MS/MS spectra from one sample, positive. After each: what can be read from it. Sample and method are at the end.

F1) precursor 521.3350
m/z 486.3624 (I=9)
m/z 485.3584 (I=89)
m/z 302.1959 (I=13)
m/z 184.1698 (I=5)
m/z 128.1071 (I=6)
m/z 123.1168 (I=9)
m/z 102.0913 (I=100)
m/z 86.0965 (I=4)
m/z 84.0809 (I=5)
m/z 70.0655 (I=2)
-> Losses from the precursor: HCl to 485.3584. Low-mass fragments fit 128.1071 C7H14NO+, 123.1168 C9H15+. Formula: undetermined. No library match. RT = 1.4 min

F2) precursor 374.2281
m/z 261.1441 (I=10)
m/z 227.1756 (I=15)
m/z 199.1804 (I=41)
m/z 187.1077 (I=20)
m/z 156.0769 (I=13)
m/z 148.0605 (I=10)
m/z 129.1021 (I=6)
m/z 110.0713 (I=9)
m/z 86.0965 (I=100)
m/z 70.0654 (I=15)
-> Tentatively Ile-Ile-Glu, CCC(C)C(N)C(=O)NC(C(=O)NC(CCC(=O)O)C(=O)O)C(C)CC or a related isomer (C17H31N3O6, [M+H]+). RT = 1.4 min.
Peak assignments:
70.0654: C4H8N+
86.0965: C5H12N+
110.0713: C5H8N3+
129.1021: C6H13N2O+
148.0605: C5H10NO4+
156.0769: C6H10N3O2+
187.1077: C8H15N2O3+
199.1804: C11H23N2O+
227.1756: C12H23N2O2+
261.1441: C11H21N2O5+
Ranked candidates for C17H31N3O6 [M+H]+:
Ile-Ile-Glu, CCC(C)C(N)C(=O)NC(C(=O)NC(CCC(=O)O)C(=O)O)C(C)CC 0.16
Leu-Leu-Glu, CC(C)CC(N)C(=O)NC(CC(C)C)C(=O)NC(CCC(=O)O)C(=O)O 0.10
Ile-Leu-Glu, CCC(C)C(N)C(=O)NC(CC(C)C)C(=O)NC(CCC(=O)O)C(=O)O 0.07
Leu-Ile-Glu, CCC(C)C(NC(=O)C(N)CC(C)C)C(=O)NC(CCC(=O)O)C(=O)O 0.05
none of these 0.62

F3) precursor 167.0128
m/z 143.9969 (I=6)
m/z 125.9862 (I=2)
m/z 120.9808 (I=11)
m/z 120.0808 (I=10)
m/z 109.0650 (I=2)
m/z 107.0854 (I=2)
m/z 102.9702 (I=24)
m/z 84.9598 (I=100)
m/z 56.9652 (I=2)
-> Probably not a sample metabolite as such: calcium adduct ion, CaC5H7N2O2+. RT = 1.4 min

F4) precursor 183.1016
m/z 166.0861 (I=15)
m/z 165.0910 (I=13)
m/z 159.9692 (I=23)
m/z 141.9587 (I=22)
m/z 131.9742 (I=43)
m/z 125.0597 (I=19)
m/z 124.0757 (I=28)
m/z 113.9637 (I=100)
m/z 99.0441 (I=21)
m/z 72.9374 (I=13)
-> Likely formula C10H14O3 ([M+H]+, ion C10H15O3+). Some main peaks are unassigned, so the spectrum may be mixed. RT = 1.4 min

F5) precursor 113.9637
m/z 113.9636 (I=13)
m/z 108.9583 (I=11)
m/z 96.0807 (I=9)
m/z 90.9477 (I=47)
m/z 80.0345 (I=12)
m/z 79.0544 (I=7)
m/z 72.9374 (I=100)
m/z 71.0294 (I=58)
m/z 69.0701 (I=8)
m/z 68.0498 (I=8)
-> Probably not a sample metabolite as such: iron adduct ion, FeC2H4NO+. RT = 1.4 min

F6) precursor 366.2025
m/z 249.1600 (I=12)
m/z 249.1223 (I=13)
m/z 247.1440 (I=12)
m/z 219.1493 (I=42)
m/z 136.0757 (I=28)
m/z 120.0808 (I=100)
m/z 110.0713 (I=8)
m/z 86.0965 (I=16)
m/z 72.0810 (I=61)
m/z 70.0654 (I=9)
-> [M+H]+ of C18H27N3O5; probably Val-Phe-Thr, CC(C)C(N)C(=O)NC(Cc1ccccc1)C(=O)NC(C(=O)O)C(C)O or a near isomer. Likely class: Polypeptides. RT = 1.4 min.
Peak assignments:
70.0654: C4H8N+
72.0810: C4H10N+
86.0965: C5H12N+
110.0713: C5H8N3+
120.0808: C8H10N+
136.0757: C8H10NO+
219.1493: C13H19N2O+
247.1440: C14H19N2O2+
249.1223: C13H17N2O3+
249.1600: C14H21N2O2+
Ranked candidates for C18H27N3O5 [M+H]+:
Val-Phe-Thr, CC(C)C(N)C(=O)NC(Cc1ccccc1)C(=O)NC(C(=O)O)C(C)O 0.70
none of these 0.30

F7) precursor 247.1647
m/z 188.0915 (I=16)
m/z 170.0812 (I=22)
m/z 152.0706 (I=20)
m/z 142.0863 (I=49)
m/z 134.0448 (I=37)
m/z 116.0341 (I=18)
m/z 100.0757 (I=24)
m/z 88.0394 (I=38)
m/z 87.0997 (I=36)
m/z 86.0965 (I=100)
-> Tentative composition C11H23N2O4+. RT = 1.4 min.
Peak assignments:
86.0965: C5H12N+
88.0394: C3H6NO2+
100.0757: C5H10NO+
116.0341: C4H6NO3+
134.0448: C4H8NO4+
142.0863: C7H12NO2+
152.0706: C8H10NO2+
170.0812: C8H12NO3+
188.0915: C8H14NO4+

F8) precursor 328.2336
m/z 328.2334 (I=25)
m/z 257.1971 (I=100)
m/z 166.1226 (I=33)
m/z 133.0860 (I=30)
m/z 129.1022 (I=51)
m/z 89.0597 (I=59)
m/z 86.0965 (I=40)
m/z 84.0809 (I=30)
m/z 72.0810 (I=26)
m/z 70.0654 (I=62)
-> Tentative composition C14H34NO7+. Likely class: Organooxygen compounds. A better scan would help confirm this. RT = 1.5 min.
Peak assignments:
89.0597: C4H9O2+
133.0860: C6H13O3+
166.1226: C10H16NO+
328.2334: C14H34NO7+ (precursor)

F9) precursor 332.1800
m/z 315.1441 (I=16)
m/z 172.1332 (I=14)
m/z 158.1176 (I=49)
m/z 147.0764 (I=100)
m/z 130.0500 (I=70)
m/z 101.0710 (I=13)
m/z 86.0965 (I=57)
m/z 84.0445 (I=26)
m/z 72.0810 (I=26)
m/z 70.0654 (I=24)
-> Likely formula C14H25N3O6 ([M+H]+, ion C14H26N3O6+). A better scan would help confirm this. RT = 1.5 min.
Peak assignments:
70.0654: C4H8N+
72.0810: C4H10N+
84.0445: C4H6NO+
86.0965: C5H12N+
101.0710: C4H9N2O+
130.0500: C5H8NO3+
147.0764: C5H11N2O3+
158.1176: C8H16NO2+
172.1332: C9H18NO2+

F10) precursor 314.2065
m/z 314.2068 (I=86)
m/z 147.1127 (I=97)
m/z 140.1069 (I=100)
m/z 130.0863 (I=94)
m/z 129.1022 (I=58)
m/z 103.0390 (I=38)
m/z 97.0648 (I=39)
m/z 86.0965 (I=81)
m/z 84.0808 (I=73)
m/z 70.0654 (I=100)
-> Likely formula C15H27N3O4 ([M+H]+, ion C15H28N3O4+). RT = 1.5 min.
Peak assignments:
70.0654: C4H8N+
84.0808: C5H10N+
86.0965: C5H12N+
97.0648: C6H9O+
103.0390: C4H7O3+
129.1022: C6H13N2O+
130.0863: C6H12NO2+
140.1069: C8H14NO+
147.1127: C6H15N2O2+
314.2068: C15H28N3O4+ (precursor)

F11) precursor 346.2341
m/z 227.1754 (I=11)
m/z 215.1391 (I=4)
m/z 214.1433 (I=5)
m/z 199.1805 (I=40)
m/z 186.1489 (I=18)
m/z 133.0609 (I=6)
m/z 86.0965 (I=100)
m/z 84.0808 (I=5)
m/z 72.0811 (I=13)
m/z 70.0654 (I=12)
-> Tentatively Leu-Leu-Thr, CC(C)CC(N)C(=O)NC(CC(C)C)C(=O)NC(C(=O)O)C(C)O or a related isomer (C16H31N3O5, [M+H]+). Likely class: Polypeptides. RT = 1.5 min.
Peak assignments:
70.0654: C4H8N+
72.0811: C4H10N+
84.0808: C5H10N+
86.0965: C5H12N+
133.0609: C4H9N2O3+
186.1489: C10H20NO2+
199.1805: C11H23N2O+
214.1433: C11H20NO3+
215.1391: C10H19N2O3+
227.1754: C12H23N2O2+

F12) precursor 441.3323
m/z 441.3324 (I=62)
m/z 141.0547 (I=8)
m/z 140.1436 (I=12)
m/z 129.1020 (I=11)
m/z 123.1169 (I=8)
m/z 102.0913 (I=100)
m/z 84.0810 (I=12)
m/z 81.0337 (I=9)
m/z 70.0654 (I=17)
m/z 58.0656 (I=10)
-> Likely formula C24H44N2O5 ([M+H]+, ion C24H45N2O5+). Likely class: Piperidines. A better scan would help confirm this. RT = 1.5 min.
Peak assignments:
58.0656: C3H8N+
70.0654: C4H8N+
81.0337: C5H5O+
84.0810: C5H10N+
102.0913: C5H12NO+
123.1169: C9H15+
129.1020: C6H13N2O+
140.1436: C9H18N+
141.0547: C7H9O3+
441.3324: C24H45N2O5+ (precursor)
Ranked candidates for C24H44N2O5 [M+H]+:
CC1(C)CC(OC(=O)CCC(=O)OC2CC(C)(C)N(CCO)C(C)(C)C2)CC(C)(C)N1 (in silico) 0.11
none of these 0.89

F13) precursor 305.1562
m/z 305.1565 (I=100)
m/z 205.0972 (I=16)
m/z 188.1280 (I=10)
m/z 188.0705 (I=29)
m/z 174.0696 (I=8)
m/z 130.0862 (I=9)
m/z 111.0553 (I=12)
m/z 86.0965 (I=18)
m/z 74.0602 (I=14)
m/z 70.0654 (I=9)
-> Low-mass fragments fit 86.0965 C5H12N+, 74.0602 C3H8NO+, 70.0654 C4H8N+. Commonly read as 86.0965 (leucine or isoleucine immonium), 70.0654 (proline immonium), though other structures fit. Formula: undetermined. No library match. RT = 1.5 min

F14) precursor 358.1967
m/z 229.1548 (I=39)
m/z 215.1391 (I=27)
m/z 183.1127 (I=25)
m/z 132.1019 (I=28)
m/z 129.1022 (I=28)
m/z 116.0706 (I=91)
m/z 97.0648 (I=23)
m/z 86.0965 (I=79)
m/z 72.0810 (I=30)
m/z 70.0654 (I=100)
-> Likely formula C16H27N3O6 ([M+H]+, ion C16H28N3O6+). Likely class: Carboxylic acids and derivatives. RT = 1.6 min.
Peak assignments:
70.0654: C4H8N+
72.0810: C4H10N+
86.0965: C5H12N+
97.0648: C6H9O+
116.0706: C5H10NO2+
129.1022: C6H13N2O+
132.1019: C6H14NO2+
183.1127: C9H15N2O2+
215.1391: C10H19N2O3+
229.1548: C11H21N2O3+
Ranked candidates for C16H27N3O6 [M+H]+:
Glu-Leu-Pro, CC(C)CC(NC(=O)C(N)CCC(=O)O)C(=O)N1CCCC1C(=O)O 0.14
Glu-Ile-Pro, CCC(C)C(NC(=O)C(N)CCC(=O)O)C(=O)N1CCCC1C(=O)O 0.11
Leu-Glu-Pro, CC(C)CC(N)C(=O)NC(CCC(=O)O)C(=O)N1CCCC1C(=O)O 0.10
Ile-Glu-Pro, CCC(C)C(N)C(=O)NC(CCC(=O)O)C(=O)N1CCCC1C(=O)O 0.06
none of these 0.59

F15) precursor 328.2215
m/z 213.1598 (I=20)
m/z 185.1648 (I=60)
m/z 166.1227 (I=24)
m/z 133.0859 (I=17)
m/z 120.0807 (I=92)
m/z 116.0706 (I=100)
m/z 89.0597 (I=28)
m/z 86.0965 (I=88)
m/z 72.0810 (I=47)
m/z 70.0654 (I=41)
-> Tentatively Leu-Val-Pro, CC(C)CC(N)C(=O)NC(C(=O)N1CCCC1C(=O)O)C(C)C or a related isomer (C16H29N3O4, [M+H]+). Likely class: Carboxylic acids and derivatives. RT = 1.6 min.
Peak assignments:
70.0654: C4H8N+
72.0810: C4H10N+
86.0965: C5H12N+
116.0706: C5H10NO2+
120.0807: C8H10N+
166.1227: C10H16NO+
185.1648: C10H21N2O+
213.1598: C11H21N2O2+
Ranked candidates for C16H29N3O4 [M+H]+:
Val-Ile-Pro, CCC(C)C(NC(=O)C(N)C(C)C)C(=O)N1CCCC1C(=O)O 0.15
Val-Leu-Pro, CC(C)CC(NC(=O)C(N)C(C)C)C(=O)N1CCCC1C(=O)O 0.14
Leu-Val-Pro, CC(C)CC(N)C(=O)NC(C(=O)N1CCCC1C(=O)O)C(C)C 0.08
Ile-Val-Pro, CCC(C)C(N)C(=O)NC(C(=O)N1CCCC1C(=O)O)C(C)C 0.05
none of these 0.58

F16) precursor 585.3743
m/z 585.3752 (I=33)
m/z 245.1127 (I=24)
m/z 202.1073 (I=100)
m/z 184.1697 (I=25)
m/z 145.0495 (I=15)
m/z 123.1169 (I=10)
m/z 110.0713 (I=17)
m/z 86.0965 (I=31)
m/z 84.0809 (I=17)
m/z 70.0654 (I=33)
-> Likely formula C30H52N2O9 ([M+H]+, ion C30H53N2O9+). RT = 1.6 min.
Peak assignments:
70.0654: C4H8N+
84.0809: C5H10N+
86.0965: C5H12N+
123.1169: C9H15+
145.0495: C6H9O4+
184.1697: C11H22NO+
202.1073: C9H16NO4+
245.1127: C10H17N2O5+
585.3752: C30H53N2O9+ (precursor)
Ranked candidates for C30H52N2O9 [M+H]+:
CC1(C)CC(O)CC(C)(C)N1CCOC(=O)CCC(=O)OC1CC(C)(C)N(CCOC(=O)CCC(=O)O)C(C)(C)C1 (in silico) 0.16
none of these 0.84

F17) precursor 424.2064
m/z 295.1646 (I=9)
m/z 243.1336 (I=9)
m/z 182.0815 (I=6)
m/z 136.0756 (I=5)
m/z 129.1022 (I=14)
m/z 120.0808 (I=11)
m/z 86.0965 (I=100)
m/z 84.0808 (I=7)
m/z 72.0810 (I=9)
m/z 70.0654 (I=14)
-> Tentatively Ile-Glu-Tyr, CCC(C)C(N)C(=O)NC(CCC(=O)O)C(=O)NC(Cc1ccc(O)cc1)C(=O)O or a related isomer (C20H29N3O7, [M+H]+). RT = 1.7 min.
Peak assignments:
70.0654: C4H8N+
72.0810: C4H10N+
84.0808: C5H10N+
86.0965: C5H12N+
120.0808: C8H10N+
129.1022: C6H13N2O+
136.0756: C8H10NO+
182.0815: C9H12NO3+
243.1336: C11H19N2O4+
295.1646: C15H23N2O4+
Ranked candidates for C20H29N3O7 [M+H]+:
Leu-Glu-Tyr, CC(C)CC(N)C(=O)NC(CCC(=O)O)C(=O)NC(Cc1ccc(O)cc1)C(=O)O 0.06
Ile-Glu-Tyr, CCC(C)C(N)C(=O)NC(CCC(=O)O)C(=O)NC(Cc1ccc(O)cc1)C(=O)O 0.06
none of these 0.88

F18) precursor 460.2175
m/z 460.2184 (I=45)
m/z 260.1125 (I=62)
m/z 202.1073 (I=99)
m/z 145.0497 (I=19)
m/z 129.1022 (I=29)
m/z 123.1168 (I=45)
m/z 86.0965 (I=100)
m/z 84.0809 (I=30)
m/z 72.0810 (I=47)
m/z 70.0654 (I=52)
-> Tentative composition C21H34NO10+. RT = 1.8 min.
Peak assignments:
70.0654: C4H8N+
72.0810: C4H10N+
84.0809: C5H10N+
86.0965: C5H12N+
123.1168: C9H15+
145.0497: C6H9O4+
202.1073: C9H16NO4+
260.1125: C11H18NO6+
460.2184: C21H34NO10+ (precursor)

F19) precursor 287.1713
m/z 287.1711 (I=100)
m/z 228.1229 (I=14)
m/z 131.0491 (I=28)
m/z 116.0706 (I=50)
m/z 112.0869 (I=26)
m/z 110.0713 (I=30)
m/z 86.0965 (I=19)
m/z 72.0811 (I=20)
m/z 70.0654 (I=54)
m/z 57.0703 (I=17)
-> Likely formula C12H22N4O4 ([M+H]+, ion C12H23N4O4+). Likely class: Carboxylic acids and derivatives. RT = 1.8 min.
Peak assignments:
57.0703: C4H9+
70.0654: C4H8N+
72.0811: C4H10N+
86.0965: C5H12N+
110.0713: C5H8N3+
112.0869: C5H10N3+
116.0706: C5H10NO2+
131.0491: C9H7O+
228.1229: C11H18NO4+
287.1711: C12H23N4O4+ (precursor)

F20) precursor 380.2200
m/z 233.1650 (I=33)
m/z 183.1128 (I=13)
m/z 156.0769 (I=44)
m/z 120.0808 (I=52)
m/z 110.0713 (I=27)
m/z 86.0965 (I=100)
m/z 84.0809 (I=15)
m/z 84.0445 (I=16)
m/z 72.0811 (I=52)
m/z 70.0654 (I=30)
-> Tentatively Leu-Phe-Thr, CC(C)CC(N)C(=O)NC(Cc1ccccc1)C(=O)NC(C(=O)O)C(C)O or a related isomer (C19H29N3O5, [M+H]+). RT = 1.8 min.
Peak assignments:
70.0654: C4H8N+
72.0811: C4H10N+
84.0445: C4H6NO+
84.0809: C5H10N+
86.0965: C5H12N+
110.0713: C5H8N3+
120.0808: C8H10N+
156.0769: C6H10N3O2+
183.1128: C9H15N2O2+
233.1650: C14H21N2O+
Ranked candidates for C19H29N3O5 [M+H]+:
Ile-Phe-Thr, CCC(C)C(N)C(=O)NC(Cc1ccccc1)C(=O)NC(C(=O)O)C(C)O 0.11
Leu-Phe-Thr, CC(C)CC(N)C(=O)NC(Cc1ccccc1)C(=O)NC(C(=O)O)C(C)O 0.10
none of these 0.79

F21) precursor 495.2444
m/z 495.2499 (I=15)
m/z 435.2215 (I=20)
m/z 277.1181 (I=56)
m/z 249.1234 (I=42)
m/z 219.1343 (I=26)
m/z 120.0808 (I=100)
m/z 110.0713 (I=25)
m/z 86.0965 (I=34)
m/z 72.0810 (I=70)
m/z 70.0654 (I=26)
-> Likely formula C23H34N4O8 ([M+H]+, ion C23H35N4O8+). RT = 1.8 min.
Peak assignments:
70.0654: C4H8N+
72.0810: C4H10N+
86.0965: C5H12N+
110.0713: C5H8N3+
120.0808: C8H10N+
219.1343: C9H19N2O4+
249.1234: C13H17N2O3+
277.1181: C14H17N2O4+
495.2499: C23H35N4O8+ (precursor)

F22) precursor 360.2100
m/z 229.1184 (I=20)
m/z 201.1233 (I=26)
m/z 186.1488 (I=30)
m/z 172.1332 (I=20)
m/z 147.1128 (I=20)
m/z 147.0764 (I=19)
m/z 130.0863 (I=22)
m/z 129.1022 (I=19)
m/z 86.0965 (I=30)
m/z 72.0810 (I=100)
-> Low-mass fragments fit 147.1128 C6H15N2O2+, 147.0764 C5H11N2O3+, 86.0965 C5H12N+, 72.0810 C4H10N+. Commonly read as 86.0965 (leucine or isoleucine immonium), though other structures fit. Formula: undetermined. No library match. RT = 1.8 min

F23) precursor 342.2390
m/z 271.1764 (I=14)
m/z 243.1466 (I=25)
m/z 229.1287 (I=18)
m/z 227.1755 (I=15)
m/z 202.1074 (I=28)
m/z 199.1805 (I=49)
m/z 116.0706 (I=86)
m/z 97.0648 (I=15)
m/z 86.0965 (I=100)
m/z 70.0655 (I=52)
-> Tentatively Ile-Ile-Pro, CCC(C)C(N)C(=O)NC(C(=O)N1CCCC1C(=O)O)C(C)CC or a related isomer (C17H31N3O4, [M+H]+). Likely class: Carboxylic acids and derivatives. RT = 1.8 min.
Peak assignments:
70.0655: C4H8N+
86.0965: C5H12N+
97.0648: C6H9O+
116.0706: C5H10NO2+
199.1805: C11H23N2O+
202.1074: C9H16NO4+
227.1755: C12H23N2O2+
Ranked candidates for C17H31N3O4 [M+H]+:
Ile-Ile-Pro, CCC(C)C(N)C(=O)NC(C(=O)N1CCCC1C(=O)O)C(C)CC 0.24
Ile-Leu-Pro, CCC(C)C(N)C(=O)NC(CC(C)C)C(=O)N1CCCC1C(=O)O 0.08
Leu-Ile-Pro, CCC(C)C(NC(=O)C(N)CC(C)C)C(=O)N1CCCC1C(=O)O 0.05
Leu-Leu-Pro, CC(C)CC(N)C(=O)NC(CC(C)C)C(=O)N1CCCC1C(=O)O 0.05
none of these 0.58

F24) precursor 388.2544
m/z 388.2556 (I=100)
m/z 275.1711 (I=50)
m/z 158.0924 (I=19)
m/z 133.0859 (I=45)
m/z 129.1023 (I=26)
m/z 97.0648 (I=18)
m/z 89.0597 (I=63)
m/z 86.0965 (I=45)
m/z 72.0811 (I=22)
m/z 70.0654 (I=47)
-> Ion formula C16H38NO9+; adduct and structure open. Likely class: Organooxygen compounds. A better scan would help confirm this. RT = 1.8 min.
Peak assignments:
89.0597: C4H9O2+
97.0648: C6H9O+
133.0859: C6H13O3+
388.2556: C16H38NO9+ (precursor)

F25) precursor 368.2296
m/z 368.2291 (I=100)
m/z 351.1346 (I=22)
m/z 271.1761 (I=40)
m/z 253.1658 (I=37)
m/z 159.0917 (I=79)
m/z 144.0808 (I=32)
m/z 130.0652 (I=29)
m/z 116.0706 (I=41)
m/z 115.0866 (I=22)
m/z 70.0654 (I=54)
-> Low-mass fragments fit 159.0917 C10H11N2+, 144.0808 C10H10N+, 130.0652 C9H8N+, 116.0706 C5H10NO2+, 115.0866 C5H11N2O+, 70.0654 C4H8N+. Commonly read as 159.0917 (tryptophan immonium), 130.0652 (indole methylene), 70.0654 (proline immonium), though other structures fit. Ranked ion formulas (unconfirmed): C17H30N5O4+ (score 0.18, explains 95%). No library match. RT = 1.9 min

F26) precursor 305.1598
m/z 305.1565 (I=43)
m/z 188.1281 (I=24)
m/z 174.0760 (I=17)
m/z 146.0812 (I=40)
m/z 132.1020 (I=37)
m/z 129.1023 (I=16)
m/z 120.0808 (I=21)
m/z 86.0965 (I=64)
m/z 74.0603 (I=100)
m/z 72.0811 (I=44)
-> Low-mass fragments fit 146.0812 C6H12NO3+, 132.1020 C6H14NO2+, 129.1023 C6H13N2O+, 120.0808 C8H10N+, 86.0965 C5H12N+, 74.0603 C3H8NO+, 72.0811 C4H10N+. Commonly read as 120.0808 (phenylalanine immonium), 86.0965 (leucine or isoleucine immonium), though other structures fit. Formula: undetermined. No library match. RT = 1.9 min

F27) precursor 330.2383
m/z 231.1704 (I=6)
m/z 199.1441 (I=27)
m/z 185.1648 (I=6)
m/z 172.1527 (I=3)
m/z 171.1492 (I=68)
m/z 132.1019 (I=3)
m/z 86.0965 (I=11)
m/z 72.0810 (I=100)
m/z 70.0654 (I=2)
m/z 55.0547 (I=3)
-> Likely formula C16H31N3O4 ([M+H]+, ion C16H32N3O4+). RT = 1.9 min.
Peak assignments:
72.0810: C4H10N+
86.0965: C5H12N+
171.1492: C9H19N2O+
185.1648: C10H21N2O+
199.1441: C10H19N2O2+
231.1704: C11H23N2O3+
Ranked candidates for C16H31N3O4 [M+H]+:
Val-Val-Leu, CC(C)CC(NC(=O)C(NC(=O)C(N)C(C)C)C(C)C)C(=O)O 0.29
Val-Val-Ile, CCC(C)C(NC(=O)C(NC(=O)C(N)C(C)C)C(C)C)C(=O)O 0.18
none of these 0.53

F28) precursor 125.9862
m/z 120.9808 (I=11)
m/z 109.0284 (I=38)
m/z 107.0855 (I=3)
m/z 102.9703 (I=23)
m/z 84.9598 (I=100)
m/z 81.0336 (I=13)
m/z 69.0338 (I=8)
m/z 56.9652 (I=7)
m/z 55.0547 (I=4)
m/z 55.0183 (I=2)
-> Reads as inorganic or metal-containing ion. RT = 1.9 min

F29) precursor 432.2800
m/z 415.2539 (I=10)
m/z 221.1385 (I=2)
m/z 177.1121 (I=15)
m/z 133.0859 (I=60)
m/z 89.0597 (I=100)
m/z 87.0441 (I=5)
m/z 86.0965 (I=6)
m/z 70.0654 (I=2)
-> Likely Nonaethylene glycol, OCCOCCOCCOCCOCCOCCOCCOCCOCCO (C18H38O10, [M+NH4]+). Likely class: Organooxygen compounds. RT = 1.9 min.
Peak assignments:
87.0441: C4H7O2+
89.0597: C4H9O2+
133.0859: C6H13O3+
177.1121: C8H17O4+
415.2539: C18H39O10+
Ranked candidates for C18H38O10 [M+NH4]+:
Nonaethylene glycol, OCCOCCOCCOCCOCCOCCOCCOCCOCCO 0.88
none of these 0.12

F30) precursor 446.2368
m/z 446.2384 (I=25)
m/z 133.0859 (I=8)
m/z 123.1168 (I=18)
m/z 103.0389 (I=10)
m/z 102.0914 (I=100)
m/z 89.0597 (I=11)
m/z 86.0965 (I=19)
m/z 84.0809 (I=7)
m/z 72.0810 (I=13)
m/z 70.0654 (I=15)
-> Low-mass fragments fit 123.1168 C9H15+, 103.0389 C4H7O3+, 89.0597 C4H9O2+, 86.0965 C5H12N+, 84.0809 C5H10N+, 72.0810 C4H10N+, 70.0654 C4H8N+. Commonly read as 86.0965 (leucine or isoleucine immonium), though other structures fit. Formula: undetermined. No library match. RT = 1.9 min

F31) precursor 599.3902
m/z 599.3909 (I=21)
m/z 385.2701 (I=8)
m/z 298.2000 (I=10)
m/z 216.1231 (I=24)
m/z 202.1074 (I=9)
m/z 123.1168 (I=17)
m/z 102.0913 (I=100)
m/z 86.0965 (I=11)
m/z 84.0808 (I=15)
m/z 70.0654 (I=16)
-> Low-mass fragments fit 123.1168 C9H15+, 86.0965 C5H12N+, 84.0808 C5H10N+, 70.0654 C4H8N+. Commonly read as 84.0808 (lysine or pipecolate immonium), 70.0654 (proline immonium), though other structures fit. Ranked ion formulas (unconfirmed): C31H55N2O9+ (score 0.44, explains 93%). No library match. RT = 1.9 min

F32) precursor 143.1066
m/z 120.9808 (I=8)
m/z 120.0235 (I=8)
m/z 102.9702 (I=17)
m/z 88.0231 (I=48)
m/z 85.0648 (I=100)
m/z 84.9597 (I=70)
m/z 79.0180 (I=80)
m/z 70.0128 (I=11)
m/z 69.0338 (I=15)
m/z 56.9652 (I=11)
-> Ion formula C8H15O2+; adduct and structure open. Some main peaks are unassigned, so the spectrum may be mixed. RT = 1.9 min

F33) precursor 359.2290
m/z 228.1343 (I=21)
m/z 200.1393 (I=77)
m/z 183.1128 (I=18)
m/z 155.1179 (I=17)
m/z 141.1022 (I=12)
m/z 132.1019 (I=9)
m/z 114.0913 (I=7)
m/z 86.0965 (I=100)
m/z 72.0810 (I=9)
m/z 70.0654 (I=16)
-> Tentatively Leu-Asn-Ile, CCC(C)C(NC(=O)C(CC(N)=O)NC(=O)C(N)CC(C)C)C(=O)O or a related isomer (C16H30N4O5, [M+H]+). RT = 1.9 min.
Peak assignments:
70.0654: C4H8N+
72.0810: C4H10N+
86.0965: C5H12N+
114.0913: C6H12NO+
132.1019: C6H14NO2+
141.1022: C7H13N2O+
155.1179: C8H15N2O+
183.1128: C9H15N2O2+
200.1393: C9H18N3O2+
228.1343: C10H18N3O3+
Ranked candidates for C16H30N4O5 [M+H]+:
Leu-Asn-Ile, CCC(C)C(NC(=O)C(CC(N)=O)NC(=O)C(N)CC(C)C)C(=O)O 0.17
Ile-Asn-Ile, CCC(C)C(N)C(=O)NC(CC(N)=O)C(=O)NC(C(=O)O)C(C)CC 0.12
Ile-Asn-Leu, CCC(C)C(N)C(=O)NC(CC(N)=O)C(=O)NC(CC(C)C)C(=O)O 0.07
Leu-Asn-Leu, CC(C)CC(N)C(=O)NC(CC(N)=O)C(=O)NC(CC(C)C)C(=O)O 0.06
none of these 0.58

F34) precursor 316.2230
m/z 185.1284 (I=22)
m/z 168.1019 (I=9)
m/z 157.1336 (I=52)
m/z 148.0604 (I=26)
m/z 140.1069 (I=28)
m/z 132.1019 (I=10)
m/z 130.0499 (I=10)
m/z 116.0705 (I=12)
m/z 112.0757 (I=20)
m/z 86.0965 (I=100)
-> Tentatively Ala-Leu-Ile, CCC(C)C(NC(=O)C(CC(C)C)NC(=O)C(C)N)C(=O)O or a related isomer (C15H29N3O4, [M+H]+). RT = 1.9 min.
Peak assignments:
86.0965: C5H12N+
112.0757: C6H10NO+
116.0705: C5H10NO2+
130.0499: C5H8NO3+
132.1019: C6H14NO2+
140.1069: C8H14NO+
148.0604: C5H10NO4+
157.1336: C8H17N2O+
168.1019: C9H14NO2+
185.1284: C9H17N2O2+

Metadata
Source given for the study: environmental samples
Acquired on: Q Exactive
Preparation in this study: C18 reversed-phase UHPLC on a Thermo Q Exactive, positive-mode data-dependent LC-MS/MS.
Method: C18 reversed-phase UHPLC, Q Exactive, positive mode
Data set: EMP 500 Metabolomics
Tags: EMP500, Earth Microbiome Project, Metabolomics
